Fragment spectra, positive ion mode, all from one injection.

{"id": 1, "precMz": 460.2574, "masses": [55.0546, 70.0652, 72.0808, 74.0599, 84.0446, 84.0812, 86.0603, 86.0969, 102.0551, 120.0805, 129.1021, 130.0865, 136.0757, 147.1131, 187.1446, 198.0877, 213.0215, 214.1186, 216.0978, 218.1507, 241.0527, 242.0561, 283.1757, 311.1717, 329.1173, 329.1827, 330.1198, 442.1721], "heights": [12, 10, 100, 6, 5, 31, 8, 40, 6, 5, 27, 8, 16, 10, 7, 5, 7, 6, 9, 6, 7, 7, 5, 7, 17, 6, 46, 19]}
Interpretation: Small ions: 147.1131 C6H15N2O2+, 136.0757 C8H10NO+, 130.0865 C6H12NO2+, 129.1021 C6H13N2O+, 102.0551 C4H8NO2+, 86.0969 C5H12N+, 86.0603 C4H8NO+, 84.0812 C5H10N+, 84.0446 C4H6NO+, 74.0599 C3H8NO+, 72.0808 C4H10N+, 70.0652 C4H8N+, 55.0546 C4H7+. Commonly read as 136.0757 (tyrosine immonium), 86.0969 (leucine or isoleucine immonium), 84.0812 (lysine or pipecolate immonium), though other structures fit. The spectrum may be mixed. Elutes at 483 s. CE 30.

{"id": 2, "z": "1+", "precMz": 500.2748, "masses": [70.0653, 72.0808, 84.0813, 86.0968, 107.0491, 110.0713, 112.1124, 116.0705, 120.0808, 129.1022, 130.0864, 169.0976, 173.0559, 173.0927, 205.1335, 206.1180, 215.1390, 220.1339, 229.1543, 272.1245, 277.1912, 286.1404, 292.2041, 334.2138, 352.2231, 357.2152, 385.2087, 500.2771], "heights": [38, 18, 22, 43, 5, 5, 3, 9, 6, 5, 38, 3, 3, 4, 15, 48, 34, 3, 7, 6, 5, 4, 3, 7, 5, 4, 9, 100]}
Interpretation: C27H38N3O6+; most likely C27H37N3O6 as [M+H]+. No structure assigned. A better scan would help confirm this. (p = 0.72). Elutes at 483 s. CE 30.
Structure candidates for C27H37N3O6 [M+H]+, most likely first: O=C(CO)NCCCCN(CCCNC(=O)CCc1ccc(O)cc1)C(=O)CCc1ccc(O)cc1 (in silico), p=0.11 | something else, p=0.89
Peaks: 70.0653 = C4H8N+ | 72.0808 = C4H10N+ | 84.0813 = C5H10N+ | 86.0968 = C5H12N+ | 107.0491 = C7H7O+ | 110.0713 = C5H8N3+ | 112.1124 = C7H14N+ | 116.0705 = C5H10NO2+ | 120.0808 = C8H10N+ | 129.1022 = C6H13N2O+ | 130.0864 = C6H12NO2+ | 169.0976 = C8H13N2O2+ | 173.0559 = C6H9N2O4+ | 173.0927 = C7H13N2O3+ | 205.1335 = C12H17N2O+ | 206.1180 = C12H16NO2+ | 215.1390 = C10H19N2O3+ | 220.1339 = C13H18NO2+ | 229.1543 = C11H21N2O3+ | 272.1245 = C11H18N3O5+ | 277.1912 = C16H25N2O2+ | 286.1404 = C12H20N3O5+ | 352.2231 = C18H30N3O4+ | 500.2771 = C27H38N3O6+ precursor

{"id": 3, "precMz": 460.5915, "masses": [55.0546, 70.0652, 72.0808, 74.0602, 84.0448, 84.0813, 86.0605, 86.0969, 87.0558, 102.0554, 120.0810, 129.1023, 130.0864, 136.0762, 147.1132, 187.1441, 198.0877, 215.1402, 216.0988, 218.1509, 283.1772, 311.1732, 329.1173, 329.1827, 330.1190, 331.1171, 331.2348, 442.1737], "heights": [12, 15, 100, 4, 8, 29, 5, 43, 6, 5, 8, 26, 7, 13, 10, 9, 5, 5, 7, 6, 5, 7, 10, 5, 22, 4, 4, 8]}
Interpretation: Small ions: 147.1132 C6H15N2O2+, 136.0762 C8H10NO+, 130.0864 C6H12NO2+, 129.1023 C6H13N2O+, 120.0810 C8H10N+, 87.0558 C3H7N2O+, 86.0969 C5H12N+, 86.0605 C4H8NO+, 84.0813 C5H10N+, 84.0448 C4H6NO+, 72.0808 C4H10N+, 70.0652 C4H8N+, 55.0546 C4H7+. Commonly read as 86.0969 (leucine or isoleucine immonium), 84.0813 (lysine or pipecolate immonium), though other structures fit. The spectrum may be mixed. Elutes at 483 s. CE 30.

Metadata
Mass spectrometer: Thermo Q Exactive Orbitrap
Study design: Mouse intestinal contents were profiled by untargeted metabolomics to see how enterotoxigenic Bacteroides fragilis and its toxin BFT change the gut metabolome.
This injection: run type: pooled QC; chromatography: Reversed phase; Thermo Hypersil GOLD aQ (100 x 2.1mm,1.9um); material: Feces
Title: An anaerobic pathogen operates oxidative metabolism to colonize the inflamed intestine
